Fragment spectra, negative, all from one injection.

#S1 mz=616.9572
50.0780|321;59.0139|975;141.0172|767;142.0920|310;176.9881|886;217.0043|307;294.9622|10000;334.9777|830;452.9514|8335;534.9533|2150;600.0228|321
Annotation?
Reads as inorganic or metal-containing ion. Confidence 0.80.

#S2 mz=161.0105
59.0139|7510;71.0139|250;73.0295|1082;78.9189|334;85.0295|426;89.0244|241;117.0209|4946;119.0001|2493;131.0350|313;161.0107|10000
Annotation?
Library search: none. Formula: undetermined. Neutral losses: C2H2O to 119.0001, CO2 to 117.0209.

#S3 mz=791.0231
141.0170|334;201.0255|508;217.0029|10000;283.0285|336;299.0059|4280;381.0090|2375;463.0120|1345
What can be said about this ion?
Best ion formula, uncertain: C32H23O20S2-. Confidence 0.52.
Peak assignments: 381.0090 C15H9O12-; 299.0059 C12H11O5S2-; 217.0029 C4H9O8S-

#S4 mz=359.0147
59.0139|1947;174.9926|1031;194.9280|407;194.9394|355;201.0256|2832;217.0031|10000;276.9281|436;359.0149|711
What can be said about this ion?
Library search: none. Formula candidates: C6H17O13P2-, score 0.53. Under C6H17O13P2-: assigned ions: 217.0031 C4H11O6P2-, 201.0256 C4H9O9-, 174.9926 C2H9O5P2-, 59.0139 C2H3O2-.

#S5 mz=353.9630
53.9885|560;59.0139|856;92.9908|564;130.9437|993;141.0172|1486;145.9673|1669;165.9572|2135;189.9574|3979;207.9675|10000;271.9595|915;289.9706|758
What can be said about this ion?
Reads as inorganic or metal-containing ion. Confidence 0.65.

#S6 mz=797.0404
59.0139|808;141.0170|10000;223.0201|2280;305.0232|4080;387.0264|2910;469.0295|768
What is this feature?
Probably not a sample metabolite as such: salt cluster ion, C20H30O20Na9-. Confidence 0.82.

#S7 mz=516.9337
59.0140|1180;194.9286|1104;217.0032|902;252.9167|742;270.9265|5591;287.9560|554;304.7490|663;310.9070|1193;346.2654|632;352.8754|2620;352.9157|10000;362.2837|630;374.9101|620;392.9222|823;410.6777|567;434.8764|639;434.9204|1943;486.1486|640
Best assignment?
Reads as inorganic or metal-containing ion. Confidence 0.65.

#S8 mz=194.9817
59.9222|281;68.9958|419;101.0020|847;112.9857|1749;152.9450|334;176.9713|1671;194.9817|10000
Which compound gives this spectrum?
Reads as inorganic or metal-containing ion. Confidence 0.65.

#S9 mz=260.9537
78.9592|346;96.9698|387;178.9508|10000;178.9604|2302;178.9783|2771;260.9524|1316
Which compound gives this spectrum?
Reads as inorganic or metal-containing ion. Confidence 0.65.

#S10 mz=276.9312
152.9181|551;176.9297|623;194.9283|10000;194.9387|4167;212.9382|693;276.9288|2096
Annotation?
Reads as inorganic or metal-containing ion. Confidence 0.80.

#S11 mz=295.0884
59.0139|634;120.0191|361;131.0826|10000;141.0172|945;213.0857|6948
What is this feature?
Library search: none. Formula: undetermined.

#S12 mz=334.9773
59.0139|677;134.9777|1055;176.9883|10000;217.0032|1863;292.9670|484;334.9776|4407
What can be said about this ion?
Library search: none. Formula candidates: C10H9Cl2N4O3S-, score 0.16; C8H9N4O5P2S-, score 0.10.

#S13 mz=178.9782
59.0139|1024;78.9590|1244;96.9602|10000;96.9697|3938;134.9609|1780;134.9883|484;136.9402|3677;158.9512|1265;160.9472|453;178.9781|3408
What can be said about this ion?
Reads as inorganic or metal-containing ion. Confidence 0.65.

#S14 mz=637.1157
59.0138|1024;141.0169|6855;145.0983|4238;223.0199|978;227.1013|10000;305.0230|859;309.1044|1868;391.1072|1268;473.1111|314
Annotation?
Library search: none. Formula: undetermined.

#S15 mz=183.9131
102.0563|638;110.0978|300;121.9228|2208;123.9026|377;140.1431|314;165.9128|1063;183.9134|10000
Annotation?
Reads as inorganic or metal-containing ion. Confidence 0.65.

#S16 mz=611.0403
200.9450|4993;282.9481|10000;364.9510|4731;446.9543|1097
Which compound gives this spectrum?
Reads as inorganic or metal-containing ion. Confidence 0.65.

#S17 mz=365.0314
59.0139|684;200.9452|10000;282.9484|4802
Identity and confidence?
Reads as inorganic or metal-containing ion. Confidence 0.65.

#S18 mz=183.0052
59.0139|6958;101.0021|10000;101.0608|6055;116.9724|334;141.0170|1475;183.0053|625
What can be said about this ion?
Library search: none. Formula: undetermined.

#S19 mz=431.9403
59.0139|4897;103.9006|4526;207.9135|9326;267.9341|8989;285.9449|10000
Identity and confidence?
Reads as inorganic or metal-containing ion. Confidence 0.65.
